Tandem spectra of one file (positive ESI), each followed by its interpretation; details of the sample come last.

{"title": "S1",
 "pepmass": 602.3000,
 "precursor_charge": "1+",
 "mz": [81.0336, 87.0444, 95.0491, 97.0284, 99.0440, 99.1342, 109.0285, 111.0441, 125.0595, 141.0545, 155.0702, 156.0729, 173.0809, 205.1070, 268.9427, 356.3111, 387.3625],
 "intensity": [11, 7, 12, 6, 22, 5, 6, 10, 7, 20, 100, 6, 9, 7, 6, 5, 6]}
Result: Ion C25H48NO15+, likely [M+NH4]+ of C25H44O15; structure open. Confidence 0.87. RT 348 s.
Annotated peaks: 205.1070: C9H17O5+; 173.0809: C8H13O4+; 155.0702: C8H11O3+; 141.0545: C7H9O3+; 125.0595: C7H9O2+; 111.0441: C6H7O2+; 109.0285: C6H5O2+; 99.0440: C5H7O2+; 97.0284: C5H5O2+; 95.0491: C6H7O+; 87.0444: C4H7O2+; 81.0336: C5H5O+

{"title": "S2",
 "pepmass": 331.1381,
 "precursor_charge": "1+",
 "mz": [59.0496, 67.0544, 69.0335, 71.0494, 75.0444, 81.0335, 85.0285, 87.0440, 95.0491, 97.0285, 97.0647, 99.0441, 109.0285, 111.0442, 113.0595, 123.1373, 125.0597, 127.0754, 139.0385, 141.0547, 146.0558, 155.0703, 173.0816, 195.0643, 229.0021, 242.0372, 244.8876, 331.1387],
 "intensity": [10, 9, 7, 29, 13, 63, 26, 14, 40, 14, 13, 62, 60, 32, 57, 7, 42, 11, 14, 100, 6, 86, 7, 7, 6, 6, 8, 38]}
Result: Best ion formula, uncertain: C15H23O8+. Confidence 0.59. RT 350 s.
Annotated peaks: 331.1387: precursor; 195.0643: C10H11O4+; 173.0816: C8H13O4+; 155.0703: C8H11O3+; 141.0547: C7H9O3+; 139.0385: C7H7O3+; 127.0754: C7H11O2+; 125.0597: C7H9O2+; 113.0595: C6H9O2+; 111.0442: C6H7O2+; 109.0285: C6H5O2+; 99.0441: C5H7O2+; 97.0647: C6H9O+; 97.0285: C5H5O2+; 95.0491: C6H7O+; 87.0440: C4H7O2+; 85.0285: C4H5O2+; 81.0335: C5H5O+; 75.0444: C3H7O2+; 71.0494: C4H7O+; 69.0335: C4H5O+; 67.0544: C5H7+; 59.0496: C3H7O+

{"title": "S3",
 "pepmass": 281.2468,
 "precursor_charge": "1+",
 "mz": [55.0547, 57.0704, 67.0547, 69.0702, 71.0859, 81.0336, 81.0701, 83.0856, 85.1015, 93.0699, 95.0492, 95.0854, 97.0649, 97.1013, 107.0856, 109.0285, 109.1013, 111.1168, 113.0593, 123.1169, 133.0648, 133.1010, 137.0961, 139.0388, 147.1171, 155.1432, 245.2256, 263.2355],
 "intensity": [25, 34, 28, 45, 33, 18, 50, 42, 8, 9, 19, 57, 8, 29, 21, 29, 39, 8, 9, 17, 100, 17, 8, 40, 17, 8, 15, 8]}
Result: The ion is C18H33O2+. Confidence 1.00. RT 350 s.
Annotated peaks: 245.2256: C18H29+ (loss of 2 H2O); 155.1432: C10H19O+; 147.1171: C11H15+; 137.0961: C9H13O+; 133.1010: C10H13+; 123.1169: C9H15+; 113.0593: C6H9O2+; 111.1168: C8H15+; 109.1013: C8H13+; 107.0856: C8H11+; 97.1013: C7H13+; 97.0649: C6H9O+; 95.0854: C7H11+; 95.0492: C6H7O+; 93.0699: C7H9+; 85.1015: C6H13+; 83.0856: C6H11+; 81.0701: C6H9+; 81.0336: C5H5O+; 71.0859: C5H11+; 69.0702: C5H9+; 67.0547: C5H7+; 57.0704: C4H9+; 55.0547: C4H7+

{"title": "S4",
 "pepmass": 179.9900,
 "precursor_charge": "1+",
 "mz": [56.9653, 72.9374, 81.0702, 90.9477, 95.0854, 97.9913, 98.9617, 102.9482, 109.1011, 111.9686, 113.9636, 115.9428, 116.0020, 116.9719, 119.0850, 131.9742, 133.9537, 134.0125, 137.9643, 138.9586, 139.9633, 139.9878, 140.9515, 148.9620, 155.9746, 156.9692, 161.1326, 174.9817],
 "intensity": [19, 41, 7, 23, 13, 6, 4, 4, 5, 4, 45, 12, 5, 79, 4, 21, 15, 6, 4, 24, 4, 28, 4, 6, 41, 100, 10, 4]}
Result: Likely inorganic or metal-containing ion. Confidence 0.80. RT 350 s.

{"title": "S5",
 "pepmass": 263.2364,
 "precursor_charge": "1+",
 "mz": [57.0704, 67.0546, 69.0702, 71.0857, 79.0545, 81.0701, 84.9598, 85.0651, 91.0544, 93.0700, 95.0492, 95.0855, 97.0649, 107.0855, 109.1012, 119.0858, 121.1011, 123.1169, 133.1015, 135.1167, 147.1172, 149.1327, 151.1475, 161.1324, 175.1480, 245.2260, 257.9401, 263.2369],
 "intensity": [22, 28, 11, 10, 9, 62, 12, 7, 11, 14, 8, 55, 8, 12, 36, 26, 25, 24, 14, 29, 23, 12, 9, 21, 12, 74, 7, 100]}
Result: The ion is C18H31O+. Class: Fatty Acyls. Confidence 1.00. RT 351 s.
Annotated peaks: 263.2369: precursor; 245.2260: C18H29+ (loss of H2O); 175.1480: C13H19+ (loss of C5H12O); 161.1324: C12H17+; 151.1475: C11H19+; 149.1327: C11H17+; 147.1172: C11H15+; 135.1167: C10H15+; 133.1015: C10H13+; 123.1169: C9H15+; 121.1011: C9H13+; 119.0858: C9H11+; 109.1012: C8H13+; 107.0855: C8H11+; 97.0649: C6H9O+; 95.0855: C7H11+; 95.0492: C6H7O+; 93.0700: C7H9+; 91.0544: C7H7+; 85.0651: C5H9O+; 81.0701: C6H9+; 79.0545: C6H7+; 71.0857: C5H11+; 69.0702: C5H9+; 67.0546: C5H7+; 57.0704: C4H9+

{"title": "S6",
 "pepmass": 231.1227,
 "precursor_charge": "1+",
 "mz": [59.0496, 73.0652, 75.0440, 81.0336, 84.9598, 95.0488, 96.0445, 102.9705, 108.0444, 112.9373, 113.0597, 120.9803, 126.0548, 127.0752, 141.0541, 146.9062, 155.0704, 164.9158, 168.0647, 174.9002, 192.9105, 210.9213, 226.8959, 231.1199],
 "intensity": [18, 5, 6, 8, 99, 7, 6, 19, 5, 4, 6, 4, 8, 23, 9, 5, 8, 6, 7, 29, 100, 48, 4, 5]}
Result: Best ion formula, uncertain: C11H19O5+. This ion alone may not settle the call. Much of the strong signal is not assigned to this ion. RT 351 s.

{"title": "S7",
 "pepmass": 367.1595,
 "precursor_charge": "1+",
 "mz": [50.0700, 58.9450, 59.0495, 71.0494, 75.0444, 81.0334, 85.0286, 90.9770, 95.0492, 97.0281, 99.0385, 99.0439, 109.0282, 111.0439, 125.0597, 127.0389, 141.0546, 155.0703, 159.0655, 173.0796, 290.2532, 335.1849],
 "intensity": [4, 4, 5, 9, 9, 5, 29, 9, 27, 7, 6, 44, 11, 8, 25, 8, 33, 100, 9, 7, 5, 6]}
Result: Best ion formula, uncertain: C15H27O10+. Confidence 0.88. RT 352 s.
Annotated peaks: 159.0655: C7H11O4+; 155.0703: C8H11O3+; 141.0546: C7H9O3+; 127.0389: C6H7O3+; 125.0597: C7H9O2+; 111.0439: C6H7O2+; 109.0282: C6H5O2+; 99.0439: C5H7O2+; 97.0281: C5H5O2+; 95.0492: C6H7O+; 85.0286: C4H5O2+; 81.0334: C5H5O+; 75.0444: C3H7O2+; 71.0494: C4H7O+; 59.0495: C3H7O+

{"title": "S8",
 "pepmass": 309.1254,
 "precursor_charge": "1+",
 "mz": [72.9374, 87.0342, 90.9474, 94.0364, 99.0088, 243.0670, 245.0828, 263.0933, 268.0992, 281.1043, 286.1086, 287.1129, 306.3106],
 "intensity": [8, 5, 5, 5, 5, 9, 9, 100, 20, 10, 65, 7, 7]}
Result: Reads as iron adduct ion (FeC14H25N2O2+). Confidence 0.58. RT 353 s.

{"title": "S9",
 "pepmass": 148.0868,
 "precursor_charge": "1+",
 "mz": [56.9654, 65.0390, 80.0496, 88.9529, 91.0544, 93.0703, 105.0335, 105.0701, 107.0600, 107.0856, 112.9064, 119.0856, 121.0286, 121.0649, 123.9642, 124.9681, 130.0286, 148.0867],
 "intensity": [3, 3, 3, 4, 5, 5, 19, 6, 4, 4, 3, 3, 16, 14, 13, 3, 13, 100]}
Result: Best ion formula, uncertain: C8H10N3+. This spectrum alone may not be enough to confirm it. RT 353 s.

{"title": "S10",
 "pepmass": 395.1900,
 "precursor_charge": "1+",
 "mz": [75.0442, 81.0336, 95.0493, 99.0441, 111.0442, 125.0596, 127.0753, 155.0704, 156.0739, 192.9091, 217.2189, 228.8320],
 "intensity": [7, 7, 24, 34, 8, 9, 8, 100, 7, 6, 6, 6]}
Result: Ion C17H31O10+, likely [M+H]+ of C17H30O10; structure open. Confidence 0.78. RT 354 s.
Annotated peaks: 155.0704: C8H11O3+; 127.0753: C7H11O2+; 125.0596: C7H9O2+; 111.0442: C6H7O2+; 99.0441: C5H7O2+; 95.0493: C6H7O+; 81.0336: C5H5O+; 75.0442: C3H7O2+
Structure candidates for C17H30O10 [M+H]+, most likely first: COCC1OC(OC2C3COC(O3)C(OC)C2OC)C(OC)C(OC)C1O (in silico), p=0.10; COCC1OC(OC2C3COC(O3)C(O)C2OC)C(OC)C(OC)C1OC (in silico), p=0.03; COCC1OC(OC2C=C(OC)C(O)OC2CO)C(OC)C(OC)C1OC, p=0.03; COCC1OC(OC2C3COC(O3)C(OC)C2OC)C(O)C(OC)C1OC (in silico), p=0.03; none of these, p=0.81

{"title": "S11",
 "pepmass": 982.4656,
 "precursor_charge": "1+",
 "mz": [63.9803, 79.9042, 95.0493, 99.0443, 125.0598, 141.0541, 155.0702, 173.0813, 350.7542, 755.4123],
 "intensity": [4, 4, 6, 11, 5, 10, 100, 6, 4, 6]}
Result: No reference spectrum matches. No confident formula. Low-mass fragments fit 155.0702 C8H11O3+, 99.0443 C5H7O2+, 95.0493 C6H7O+. RT 356 s.

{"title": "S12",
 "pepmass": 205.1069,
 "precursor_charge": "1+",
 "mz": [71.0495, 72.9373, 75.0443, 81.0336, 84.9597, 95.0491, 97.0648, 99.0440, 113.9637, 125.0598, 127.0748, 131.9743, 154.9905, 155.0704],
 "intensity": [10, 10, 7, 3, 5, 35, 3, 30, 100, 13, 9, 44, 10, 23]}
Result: The ion is C9H17O5+. This scan alone may not settle the call. Much of the strong signal is not assigned to this ion. RT 357 s.

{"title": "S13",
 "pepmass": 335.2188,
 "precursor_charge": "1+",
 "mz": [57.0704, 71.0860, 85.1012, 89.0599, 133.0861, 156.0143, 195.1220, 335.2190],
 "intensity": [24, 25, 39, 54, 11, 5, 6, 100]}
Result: Best ion formula, uncertain: C18H32NaO4+. Confidence 0.51. RT 358 s.
Annotated peaks: 335.2190: precursor; 85.1012: C6H13+; 71.0860: C5H11+; 57.0704: C4H9+

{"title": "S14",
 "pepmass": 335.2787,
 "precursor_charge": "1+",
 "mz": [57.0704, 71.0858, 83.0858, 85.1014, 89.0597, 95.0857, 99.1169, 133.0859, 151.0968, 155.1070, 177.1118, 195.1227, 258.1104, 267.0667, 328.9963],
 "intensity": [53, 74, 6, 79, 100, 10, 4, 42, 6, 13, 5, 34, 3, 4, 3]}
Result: [M+H]+ of C18H38O5; a weak lead is 2-[2-[2-(2-decoxyethoxy)ethoxy]ethoxy]ethanol, CCCCCCCCCCOCCOCCOCCOCCO or something close to it. Class: Organooxygen compounds. Confidence 0.69. RT 359 s.
Annotated peaks: 195.1227: C8H19O5+; 155.1070: C9H15O2+; 151.0968: C6H15O4+; 95.0857: C7H11+; 85.1014: C6H13+; 83.0858: C6H11+; 71.0858: C5H11+; 57.0704: C4H9+
Structure candidates for C18H38O5 [M+H]+, most likely first: 2-[2-[2-(2-decoxyethoxy)ethoxy]ethoxy]ethanol, CCCCCCCCCCOCCOCCOCCOCCO, p=0.69; none of these, p=0.31

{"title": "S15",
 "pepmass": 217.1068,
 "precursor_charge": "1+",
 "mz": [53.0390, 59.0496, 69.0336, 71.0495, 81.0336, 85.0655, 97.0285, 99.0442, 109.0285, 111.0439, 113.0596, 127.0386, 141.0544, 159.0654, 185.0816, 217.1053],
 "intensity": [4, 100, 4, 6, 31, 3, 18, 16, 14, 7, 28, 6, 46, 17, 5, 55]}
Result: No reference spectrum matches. No confident formula. Low-mass fragments fit 141.0544 C7H9O3+, 113.0596 C6H9O2+, 111.0439 C6H7O2+, 99.0442 C5H7O2+, 97.0285 C5H5O2+, 81.0336 C5H5O+, 71.0495 C4H7O+, 59.0496 C3H7O+. RT 360 s.

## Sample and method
Organism: Homo sapiens
Instrument: Q Exactive
Study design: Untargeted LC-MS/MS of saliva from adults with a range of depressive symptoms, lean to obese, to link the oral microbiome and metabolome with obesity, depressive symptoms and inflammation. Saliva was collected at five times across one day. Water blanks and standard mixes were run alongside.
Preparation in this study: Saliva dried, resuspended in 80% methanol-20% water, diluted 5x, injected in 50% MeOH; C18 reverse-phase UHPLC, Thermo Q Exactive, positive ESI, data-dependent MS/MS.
This injection: extract: 80% methanol; time: 19:00 h; material: saliva
Title: SEED - Saliva Dataset
Keywords: saliva, human, SEED
